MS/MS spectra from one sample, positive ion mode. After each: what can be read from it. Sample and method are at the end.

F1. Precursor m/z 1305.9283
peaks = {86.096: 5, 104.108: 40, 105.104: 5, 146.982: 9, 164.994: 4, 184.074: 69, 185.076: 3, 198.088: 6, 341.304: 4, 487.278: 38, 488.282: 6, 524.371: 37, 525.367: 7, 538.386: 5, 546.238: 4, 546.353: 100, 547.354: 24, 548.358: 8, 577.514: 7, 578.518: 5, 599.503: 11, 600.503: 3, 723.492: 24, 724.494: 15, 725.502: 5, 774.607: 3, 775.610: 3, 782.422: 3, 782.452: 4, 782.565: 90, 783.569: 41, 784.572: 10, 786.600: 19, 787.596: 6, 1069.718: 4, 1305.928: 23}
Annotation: Small ions: 104.108 C5H14NO+, 86.096 C5H12N+. Often a marker: 104.108 (choline); isomers are possible. RT 4.4 min.

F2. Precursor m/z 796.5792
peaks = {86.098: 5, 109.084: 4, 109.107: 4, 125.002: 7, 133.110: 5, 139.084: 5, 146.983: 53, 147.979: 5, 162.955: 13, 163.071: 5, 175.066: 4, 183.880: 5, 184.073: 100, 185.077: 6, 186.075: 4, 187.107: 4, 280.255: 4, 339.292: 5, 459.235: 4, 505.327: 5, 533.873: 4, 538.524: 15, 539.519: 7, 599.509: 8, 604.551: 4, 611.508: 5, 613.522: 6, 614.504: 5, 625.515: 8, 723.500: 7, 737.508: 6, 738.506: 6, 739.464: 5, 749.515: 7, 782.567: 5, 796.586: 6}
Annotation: Ion formula probably C45H83NO8P+. RT 5.1 min.
Assigned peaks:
- 86.098: C5H12N+
- 147.979: C3H3NO4P+
- 339.292: C21H39O3+
- 505.327: C26H50O7P+
- 539.519: C38H67O+
- 723.500: C41H72O8P+ (loss of C4H11N)
- 737.508: C42H74O8P+ (loss of C3H9N)
- 738.506: C41H73NO8P+ (loss of C4H10)
- 782.567: C44H81NO8P+ (loss of CH2)
- 796.586: C45H83NO8P+ precursor

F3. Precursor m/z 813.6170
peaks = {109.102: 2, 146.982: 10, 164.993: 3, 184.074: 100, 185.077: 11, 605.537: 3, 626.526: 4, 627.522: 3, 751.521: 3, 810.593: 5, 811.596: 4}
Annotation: Likely the lipid PC 38:3 (C46H86NO8P, [M+H]+). The selected precursor is its M+1 isotope peak. RT 5.6 min.

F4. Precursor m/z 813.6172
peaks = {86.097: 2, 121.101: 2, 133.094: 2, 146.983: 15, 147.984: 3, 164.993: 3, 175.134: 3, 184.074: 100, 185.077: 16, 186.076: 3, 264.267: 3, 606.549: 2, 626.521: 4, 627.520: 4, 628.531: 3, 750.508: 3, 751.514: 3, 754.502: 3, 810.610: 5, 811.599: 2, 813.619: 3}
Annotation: Likely the lipid PC 38:3 (C46H86NO8P, [M+H]+). The selected precursor is its M+1 isotope peak. RT 7.0 min.

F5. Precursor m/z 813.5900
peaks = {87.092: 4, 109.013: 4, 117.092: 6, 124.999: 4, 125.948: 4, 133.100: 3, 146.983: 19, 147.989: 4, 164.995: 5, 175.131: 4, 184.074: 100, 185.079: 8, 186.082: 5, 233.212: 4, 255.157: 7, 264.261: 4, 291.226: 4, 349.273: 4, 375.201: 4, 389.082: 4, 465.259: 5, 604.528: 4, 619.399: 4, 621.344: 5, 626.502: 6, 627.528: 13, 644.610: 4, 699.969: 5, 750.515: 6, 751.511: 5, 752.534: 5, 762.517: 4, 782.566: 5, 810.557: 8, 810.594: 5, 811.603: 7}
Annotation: Tentatively the lipid SM 43:9;O2 (C48H81N2O6P, [M+H]+). RT 7.3 min.
Assigned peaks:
- 146.983: C4H4O4P+
- 164.995: C4H6O5P+
- 233.212: C13H29O3+
- 752.534: C46H75NO5P+ (loss of C2H7NO)

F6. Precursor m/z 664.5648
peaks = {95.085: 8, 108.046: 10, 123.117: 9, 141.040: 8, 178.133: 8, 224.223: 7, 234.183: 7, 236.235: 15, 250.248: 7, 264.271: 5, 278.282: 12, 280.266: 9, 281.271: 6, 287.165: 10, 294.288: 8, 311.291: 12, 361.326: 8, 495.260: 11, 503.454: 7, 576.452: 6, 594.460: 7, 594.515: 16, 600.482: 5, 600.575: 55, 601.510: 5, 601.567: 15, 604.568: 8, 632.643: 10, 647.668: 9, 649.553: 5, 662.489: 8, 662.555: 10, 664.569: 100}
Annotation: Small ions: 123.117 C9H15+, 95.085 C7H11+. RT 7.6 min.

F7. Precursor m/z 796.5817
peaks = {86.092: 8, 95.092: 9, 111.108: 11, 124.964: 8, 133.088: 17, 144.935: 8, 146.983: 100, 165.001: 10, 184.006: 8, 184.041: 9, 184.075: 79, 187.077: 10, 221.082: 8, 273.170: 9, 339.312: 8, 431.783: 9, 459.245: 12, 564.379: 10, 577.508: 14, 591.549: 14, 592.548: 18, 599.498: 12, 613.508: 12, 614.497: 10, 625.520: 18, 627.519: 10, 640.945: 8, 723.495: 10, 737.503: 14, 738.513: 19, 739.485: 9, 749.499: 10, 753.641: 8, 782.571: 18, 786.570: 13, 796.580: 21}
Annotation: Ion formula probably C45H83NO8P+. RT 8.0 min.
Assigned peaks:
- 124.964: CH2O5P+
- 184.041: C11H6NO2+
- 187.077: C12H11O2+
- 221.082: C12H13O4+
- 273.170: C14H25O5+
- 723.495: C41H72O8P+ (loss of C4H11N)
- 738.513: C41H73NO8P+ (loss of C4H10)
- 782.571: C44H81NO8P+ (loss of CH2)
- 796.580: C45H83NO8P+ precursor

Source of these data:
Organism or sample type: Mus musculus
Instrument: impact
Genotype: ApoE knockout
Material: feces
Project: ApoE-Knockout Mice Hypoxia Antibiotics
Repository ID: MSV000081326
